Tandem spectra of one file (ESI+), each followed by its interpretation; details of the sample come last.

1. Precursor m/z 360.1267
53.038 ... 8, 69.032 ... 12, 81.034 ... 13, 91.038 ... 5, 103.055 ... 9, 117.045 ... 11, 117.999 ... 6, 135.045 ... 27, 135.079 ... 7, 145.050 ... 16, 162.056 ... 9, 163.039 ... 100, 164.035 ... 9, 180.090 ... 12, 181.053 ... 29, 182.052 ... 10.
C15H22NO9+; most likely C15H18O9 as [M+NH4]+. No structure assigned. (p = 0.84). RT 4.8 min.
Candidates for C15H18O9 [M+NH4]+, with the chance of each: Caffeic acid hexoside, O=C(C=Cc1ccc(O)c(O)c1)OC1OC(CO)C(O)C(O)C1O 29%; something else 71%

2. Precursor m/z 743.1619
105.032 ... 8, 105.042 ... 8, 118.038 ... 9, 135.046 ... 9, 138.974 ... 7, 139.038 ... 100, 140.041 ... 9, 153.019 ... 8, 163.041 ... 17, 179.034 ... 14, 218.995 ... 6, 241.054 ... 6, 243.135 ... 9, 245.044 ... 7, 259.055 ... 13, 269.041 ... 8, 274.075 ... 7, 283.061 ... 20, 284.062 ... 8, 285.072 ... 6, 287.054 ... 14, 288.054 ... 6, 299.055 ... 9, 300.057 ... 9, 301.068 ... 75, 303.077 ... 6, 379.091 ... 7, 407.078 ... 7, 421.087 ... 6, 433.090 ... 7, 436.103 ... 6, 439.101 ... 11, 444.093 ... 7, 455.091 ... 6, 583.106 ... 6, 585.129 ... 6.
Best ion formula, uncertain: C35H35O16S+. This scan alone may not settle the call. (p = 0.81). RT 5.1 min.

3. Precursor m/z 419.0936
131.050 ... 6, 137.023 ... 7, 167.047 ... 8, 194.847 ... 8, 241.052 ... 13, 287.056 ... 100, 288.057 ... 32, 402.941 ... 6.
The ion is C20H19O10+. Class: Flavonoids. This scan alone may not settle the call. (p = 0.96). RT 5.1 min.

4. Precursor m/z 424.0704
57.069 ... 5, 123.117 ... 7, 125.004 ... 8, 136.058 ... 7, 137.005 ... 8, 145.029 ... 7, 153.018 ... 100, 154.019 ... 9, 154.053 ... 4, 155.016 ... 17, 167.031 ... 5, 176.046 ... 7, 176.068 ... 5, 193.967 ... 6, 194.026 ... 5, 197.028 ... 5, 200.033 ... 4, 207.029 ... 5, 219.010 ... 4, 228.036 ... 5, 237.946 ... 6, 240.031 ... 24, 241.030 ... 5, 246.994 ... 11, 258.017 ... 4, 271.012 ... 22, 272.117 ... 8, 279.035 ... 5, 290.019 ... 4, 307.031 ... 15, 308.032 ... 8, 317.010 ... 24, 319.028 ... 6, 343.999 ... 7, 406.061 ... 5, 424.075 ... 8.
Best ion formula, uncertain: C20H20Cl2NO5+. This scan alone may not settle the call. (p = 0.75). RT 5.6 min.

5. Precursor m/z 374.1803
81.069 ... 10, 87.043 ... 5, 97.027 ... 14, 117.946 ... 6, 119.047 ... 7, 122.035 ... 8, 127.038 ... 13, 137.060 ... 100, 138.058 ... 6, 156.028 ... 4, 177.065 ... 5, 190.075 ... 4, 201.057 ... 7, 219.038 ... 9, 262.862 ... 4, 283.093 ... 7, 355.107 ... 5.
Tentatively Zingerone I(2)-glucopyranoside, COc1cc(CCC(C)=O)ccc1OC1OC(CO)C(O)C(O)C1O or a related isomer (C17H24O8, [M+NH4]+). Class: Organooxygen compounds. This scan alone may not settle the call. (p = 0.61). RT 5.9 min.
Candidates for C17H24O8 [M+NH4]+, with the chance of each: Zingerone I(2)-glucopyranoside, COc1cc(CCC(C)=O)ccc1OC1OC(CO)C(O)C(O)C1O 61%; something else 39%

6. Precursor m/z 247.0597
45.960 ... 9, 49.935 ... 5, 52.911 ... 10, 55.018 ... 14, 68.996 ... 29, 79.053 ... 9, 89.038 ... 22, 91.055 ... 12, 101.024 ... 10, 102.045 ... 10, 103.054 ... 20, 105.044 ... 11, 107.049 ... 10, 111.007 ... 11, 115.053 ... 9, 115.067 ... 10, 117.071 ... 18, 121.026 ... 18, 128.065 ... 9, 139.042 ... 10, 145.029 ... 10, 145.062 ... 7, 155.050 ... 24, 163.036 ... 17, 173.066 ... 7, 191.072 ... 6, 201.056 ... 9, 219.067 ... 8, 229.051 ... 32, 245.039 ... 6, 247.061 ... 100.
Neutral losses: CH2O2 to 201.056. The ion is C13H11O5+. RT 6.1 min.

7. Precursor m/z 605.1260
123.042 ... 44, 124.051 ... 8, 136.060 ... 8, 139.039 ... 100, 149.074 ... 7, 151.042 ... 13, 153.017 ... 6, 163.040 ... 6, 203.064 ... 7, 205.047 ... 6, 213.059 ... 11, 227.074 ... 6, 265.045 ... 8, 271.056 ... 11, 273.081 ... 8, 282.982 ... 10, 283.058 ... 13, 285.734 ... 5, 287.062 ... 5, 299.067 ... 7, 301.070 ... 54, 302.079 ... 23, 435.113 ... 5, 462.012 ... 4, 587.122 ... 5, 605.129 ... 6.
C31H25O13+; most likely C31H24O13 as [M+H]+. No structure assigned. This scan alone may not settle the call. (p = 0.75). RT 6.1 min.

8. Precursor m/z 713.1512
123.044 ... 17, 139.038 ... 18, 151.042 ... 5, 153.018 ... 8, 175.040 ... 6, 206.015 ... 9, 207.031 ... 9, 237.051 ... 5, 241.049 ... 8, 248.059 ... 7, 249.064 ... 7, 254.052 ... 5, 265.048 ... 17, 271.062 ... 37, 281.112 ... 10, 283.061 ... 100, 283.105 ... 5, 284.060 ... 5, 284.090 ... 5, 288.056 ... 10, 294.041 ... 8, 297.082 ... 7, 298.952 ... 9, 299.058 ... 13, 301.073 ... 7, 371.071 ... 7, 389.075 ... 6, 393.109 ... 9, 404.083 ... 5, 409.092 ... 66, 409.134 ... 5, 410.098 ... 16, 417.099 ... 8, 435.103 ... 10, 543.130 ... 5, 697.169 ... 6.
C37H29O15+; most likely C37H28O15 as [M+H]+. No structure assigned. (p = 0.83). RT 6.1 min.

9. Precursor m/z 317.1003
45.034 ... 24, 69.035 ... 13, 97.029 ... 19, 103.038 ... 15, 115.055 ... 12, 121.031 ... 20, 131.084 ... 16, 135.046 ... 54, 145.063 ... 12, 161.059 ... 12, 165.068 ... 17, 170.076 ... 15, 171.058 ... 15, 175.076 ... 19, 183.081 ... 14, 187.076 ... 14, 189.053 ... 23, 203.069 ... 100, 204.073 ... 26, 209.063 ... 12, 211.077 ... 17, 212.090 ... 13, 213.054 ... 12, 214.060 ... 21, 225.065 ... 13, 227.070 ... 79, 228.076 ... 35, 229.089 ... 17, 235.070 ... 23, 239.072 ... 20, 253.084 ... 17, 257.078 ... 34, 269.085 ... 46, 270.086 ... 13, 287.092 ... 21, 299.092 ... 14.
Neutral losses: CH2O2 + H2O to 253.084. The ion is C17H17O6+. This scan alone may not settle the call. RT 6.3 min.

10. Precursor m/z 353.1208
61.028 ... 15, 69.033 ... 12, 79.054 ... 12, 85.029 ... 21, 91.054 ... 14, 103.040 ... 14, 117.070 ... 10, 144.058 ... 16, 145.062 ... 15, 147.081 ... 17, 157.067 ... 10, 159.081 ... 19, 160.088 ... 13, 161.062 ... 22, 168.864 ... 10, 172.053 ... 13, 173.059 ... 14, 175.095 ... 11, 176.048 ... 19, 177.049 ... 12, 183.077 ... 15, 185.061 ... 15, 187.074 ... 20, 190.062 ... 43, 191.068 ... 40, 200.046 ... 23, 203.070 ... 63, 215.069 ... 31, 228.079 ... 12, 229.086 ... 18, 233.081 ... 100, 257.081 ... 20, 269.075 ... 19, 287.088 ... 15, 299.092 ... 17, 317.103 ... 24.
Neutral losses: 3 H2O to 299.092, C6H10O5 to 191.068, C6H12O6 to 173.059. C17H21O8+; most likely C17H20O8 as [M+H]+. No structure assigned. (p = 0.81). RT 6.3 min.
Candidates for C17H20O8 [M+H]+, with the chance of each: Cc1cc(OC2OC(CO)C(O)C(O)C2O)c2c(O)cccc2c1O 8%; Cc1c(OC2OC(CO)C(O)C(O)C2O)cc2c(O)cccc2c1O 4%; C=CC=CC=Cc1cc(O)c(C2OC(CO)C(O)C(O)C2O)c(=O)o1 3%; something else 85%

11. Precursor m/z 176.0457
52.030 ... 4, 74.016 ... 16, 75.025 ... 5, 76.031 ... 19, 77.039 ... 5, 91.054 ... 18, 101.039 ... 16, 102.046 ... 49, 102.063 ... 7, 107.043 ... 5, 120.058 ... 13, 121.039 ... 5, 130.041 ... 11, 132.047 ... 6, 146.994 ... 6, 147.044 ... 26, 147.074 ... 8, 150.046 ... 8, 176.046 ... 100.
Neutral losses: CH2O2 to 130.041, C2H2O3 to 102.046. By mass alone: 101.039 C8H5+, 77.039 C6H5+. Formula candidates: C6H11NO3P+, score 0.30. RT 6.3 min.

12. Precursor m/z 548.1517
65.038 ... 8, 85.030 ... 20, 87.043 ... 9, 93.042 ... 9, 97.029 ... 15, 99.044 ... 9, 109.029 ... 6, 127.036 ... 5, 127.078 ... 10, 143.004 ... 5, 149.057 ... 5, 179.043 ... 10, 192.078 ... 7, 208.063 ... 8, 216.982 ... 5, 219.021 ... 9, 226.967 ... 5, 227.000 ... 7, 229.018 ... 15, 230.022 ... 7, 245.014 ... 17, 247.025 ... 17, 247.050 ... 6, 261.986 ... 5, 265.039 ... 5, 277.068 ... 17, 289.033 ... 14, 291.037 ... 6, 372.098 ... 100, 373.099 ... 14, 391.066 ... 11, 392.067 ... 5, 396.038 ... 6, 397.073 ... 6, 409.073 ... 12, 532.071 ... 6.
By mass alone: 109.029 C6H5O2+, 97.029 C5H5O2+, 87.043 C4H7O2+, 65.038 C5H5+. RT 6.4 min.

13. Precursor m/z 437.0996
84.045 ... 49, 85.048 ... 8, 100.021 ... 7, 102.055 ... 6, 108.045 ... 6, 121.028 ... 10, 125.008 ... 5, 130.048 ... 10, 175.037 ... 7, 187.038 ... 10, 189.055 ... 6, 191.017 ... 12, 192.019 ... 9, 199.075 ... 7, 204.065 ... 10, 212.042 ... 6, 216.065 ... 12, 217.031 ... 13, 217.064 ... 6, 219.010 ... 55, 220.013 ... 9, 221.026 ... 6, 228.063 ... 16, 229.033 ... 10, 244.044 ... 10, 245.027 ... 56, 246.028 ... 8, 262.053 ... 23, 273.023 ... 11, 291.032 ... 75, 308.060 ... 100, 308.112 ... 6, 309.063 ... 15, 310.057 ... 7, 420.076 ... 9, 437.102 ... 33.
Neutral losses: C5H7NO3 to 308.060. C19H21N2O8S+; most likely C19H20N2O8S as [M+H]+. No structure assigned. Class: Carboxylic acids and derivatives. (p = 0.76). RT 6.5 min.
Candidates for C19H20N2O8S [M+H]+, with the chance of each: CC1=C(SCC(NC(=O)CCC(N)C(=O)O)C(=O)O)C(=O)c2c(O)cccc2C1=O (in silico) 13%; something else 87%

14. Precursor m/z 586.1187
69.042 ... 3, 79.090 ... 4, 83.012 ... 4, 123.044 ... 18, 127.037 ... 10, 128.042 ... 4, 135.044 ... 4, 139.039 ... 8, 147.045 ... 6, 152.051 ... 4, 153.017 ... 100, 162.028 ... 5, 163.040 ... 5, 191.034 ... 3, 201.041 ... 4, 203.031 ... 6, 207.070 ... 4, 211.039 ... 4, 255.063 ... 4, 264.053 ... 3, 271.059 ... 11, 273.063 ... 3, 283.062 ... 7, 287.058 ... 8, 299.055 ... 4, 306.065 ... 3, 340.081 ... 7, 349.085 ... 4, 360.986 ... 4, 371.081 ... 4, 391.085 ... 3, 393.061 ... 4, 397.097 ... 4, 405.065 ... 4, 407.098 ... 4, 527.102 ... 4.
Best ion formula, uncertain: C24H28NO14S+. This scan alone may not settle the call. (p = 0.79). RT 6.5 min.

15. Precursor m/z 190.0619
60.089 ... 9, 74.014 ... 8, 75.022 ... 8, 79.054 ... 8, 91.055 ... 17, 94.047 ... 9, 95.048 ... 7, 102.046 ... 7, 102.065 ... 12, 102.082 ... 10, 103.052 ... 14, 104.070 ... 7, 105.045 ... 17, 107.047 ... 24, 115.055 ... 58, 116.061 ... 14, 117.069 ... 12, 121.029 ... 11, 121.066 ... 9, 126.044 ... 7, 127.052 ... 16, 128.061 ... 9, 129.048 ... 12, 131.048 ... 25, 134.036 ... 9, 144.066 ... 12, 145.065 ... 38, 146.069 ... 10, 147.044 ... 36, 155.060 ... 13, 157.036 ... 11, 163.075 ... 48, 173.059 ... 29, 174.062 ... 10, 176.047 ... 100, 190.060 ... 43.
By mass alone: 117.069 C9H9+, 105.045 C6H5N2+, 104.070 C4H10NO2+, 91.055 C7H7+, 79.054 C6H7+. RT 6.6 min.

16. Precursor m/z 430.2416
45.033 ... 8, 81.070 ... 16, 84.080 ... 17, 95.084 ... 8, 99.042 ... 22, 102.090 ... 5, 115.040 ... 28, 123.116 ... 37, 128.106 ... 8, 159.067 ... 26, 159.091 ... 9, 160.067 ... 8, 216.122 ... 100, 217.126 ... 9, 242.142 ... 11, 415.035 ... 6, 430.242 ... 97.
Likely COC(=O)CCC(=O)OCCN1C(C)(C)CC(OC(=O)CCC(=O)OC)CC1(C)C (C21H35NO8, [M+H]+). Class: Carboxylic acids and derivatives. (p = 0.77). RT 6.7 min.
Candidates for C21H35NO8 [M+H]+, with the chance of each: COC(=O)CCC(=O)OCCN1C(C)(C)CC(OC(=O)CCC(=O)OC)CC1(C)C 77%; something else 23%

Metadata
Sample origin: Nepenthes x ventrata
Acquired on: Bruker Daltonics maXis series
Study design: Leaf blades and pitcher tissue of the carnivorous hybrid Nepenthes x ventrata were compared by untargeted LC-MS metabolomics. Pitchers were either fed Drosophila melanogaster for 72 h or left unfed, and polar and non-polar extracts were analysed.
Treatment: untreated (no prey)
Method: concentrated injection, positive mode
Time: 72 h
Extract: polar (methanol buffer)
Material: pitcher tissue
Data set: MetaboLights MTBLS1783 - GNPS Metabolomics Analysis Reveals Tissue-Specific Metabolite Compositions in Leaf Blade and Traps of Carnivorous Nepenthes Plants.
